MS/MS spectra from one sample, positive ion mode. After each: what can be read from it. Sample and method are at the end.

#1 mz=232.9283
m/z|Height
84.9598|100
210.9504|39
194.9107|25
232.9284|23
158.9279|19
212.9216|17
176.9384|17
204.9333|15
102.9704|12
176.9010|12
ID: Reads as inorganic or metal-containing ion. Observed at 12.0 min.

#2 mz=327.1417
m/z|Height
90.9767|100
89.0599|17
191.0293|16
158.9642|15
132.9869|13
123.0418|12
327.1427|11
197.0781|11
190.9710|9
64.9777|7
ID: Best ion formula, uncertain: C14H24NaO7+. The call may need more than this one scan. Much of the strong signal is not assigned to this ion. Observed at 11.8 min.

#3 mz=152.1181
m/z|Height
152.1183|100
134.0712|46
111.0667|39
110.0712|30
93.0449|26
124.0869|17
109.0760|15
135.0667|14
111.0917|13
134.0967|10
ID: Fragment formulas: 124.0869 C6H10N3+, 111.0917 C6H11N2+, 110.0712 C5H8N3+, 109.0760 C6H9N2+, 93.0449 C5H5N2+. Best ion formula, uncertain: C8H14N3+. Observed at 11.8 min.

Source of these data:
Instrument: Q Exactive
Method: C18 RP, positive, Q Exactive
Run type: blank
Dataset: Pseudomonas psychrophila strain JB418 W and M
Tags: bacteria, cheese culture
Repository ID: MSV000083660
